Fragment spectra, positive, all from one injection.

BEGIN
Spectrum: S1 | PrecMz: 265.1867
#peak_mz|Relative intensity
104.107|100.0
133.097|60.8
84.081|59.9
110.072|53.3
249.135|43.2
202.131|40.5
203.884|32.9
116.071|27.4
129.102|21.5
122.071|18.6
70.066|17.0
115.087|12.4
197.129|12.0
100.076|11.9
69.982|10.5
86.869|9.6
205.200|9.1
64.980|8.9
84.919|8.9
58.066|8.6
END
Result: Ion formula C10H25N4O4+; adduct and structure open. This scan alone may not settle the call. Retention time: 14.7 min. CE 35.
Peaks: 58.066 = C3H8N+ | 70.066 = C4H8N+ | 84.081 = C5H10N+ | 100.076 = C5H10NO+ | 104.107 = C5H14NO+ | 110.072 = C5H8N3+ | 115.087 = C5H11N2O+ | 116.071 = C5H10NO2+ | 122.071 = C6H8N3+ | 129.102 = C6H13N2O+ | 133.097 = C5H13N2O2+

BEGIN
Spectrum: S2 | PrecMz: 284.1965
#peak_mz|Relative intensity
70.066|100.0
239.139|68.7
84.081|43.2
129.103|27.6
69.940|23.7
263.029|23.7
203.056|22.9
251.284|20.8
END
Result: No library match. Tentative formulas, best first: C14H26N3O3+ (61% of fragment height). If right, neutral C14H25N3O3, [M+H]+. Under C14H26N3O3+: peaks explained: 239.139 C12H19N2O3+, 129.103 C6H13N2O+, 84.081 C5H10N+, 70.066 C4H8N+. Neutral losses: C2H7N to 239.139. Retention time: 14.7 min. CE 35.

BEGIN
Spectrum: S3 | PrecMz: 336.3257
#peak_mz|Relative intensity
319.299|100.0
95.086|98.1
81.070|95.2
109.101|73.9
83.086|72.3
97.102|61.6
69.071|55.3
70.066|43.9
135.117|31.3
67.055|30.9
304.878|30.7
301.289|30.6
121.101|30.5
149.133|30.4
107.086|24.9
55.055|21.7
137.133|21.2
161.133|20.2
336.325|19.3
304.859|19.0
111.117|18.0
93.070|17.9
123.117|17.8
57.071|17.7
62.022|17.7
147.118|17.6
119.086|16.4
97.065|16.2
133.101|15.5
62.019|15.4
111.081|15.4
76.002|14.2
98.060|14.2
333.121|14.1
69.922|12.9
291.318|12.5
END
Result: C22H42NO+; most likely C22H41NO as [M+H]+. No structure assigned. Retention time: 14.7 min. CE 35.
Peaks: 55.055 = C4H7+ | 57.071 = C4H9+ | 67.055 = C5H7+ | 69.071 = C5H9+ | 70.066 = C4H8N+ | 81.070 = C6H9+ | 83.086 = C6H11+ | 93.070 = C7H9+ | 95.086 = C7H11+ | 97.065 = C6H9O+ | 97.102 = C7H13+ | 98.060 = C5H8NO+ | 107.086 = C8H11+ | 109.101 = C8H13+ | 111.081 = C7H11O+ | 111.117 = C8H15+ | 119.086 = C9H11+ | 121.101 = C9H13+ | 123.117 = C9H15+ | 133.101 = C10H13+ | 135.117 = C10H15+ | 137.133 = C10H17+ | 147.118 = C11H15+ | 149.133 = C11H17+ | 161.133 = C12H17+ | 301.289 = C22H37+ loss of H2O + NH3 | 319.299 = C22H39O+ loss of NH3 | 336.325 = C22H42NO+ (precursor)

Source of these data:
Organism: Bacteroides fragilis
Acquired on: Thermo Q-Exactive HF
This injection: time: 24 h; material: microbial cells; treatment: 13C-labelled inulin tracer; strain: ATCC 25285; method: HILIC-HRMS; sample source: Bacteroides fragilis cells
Dataset: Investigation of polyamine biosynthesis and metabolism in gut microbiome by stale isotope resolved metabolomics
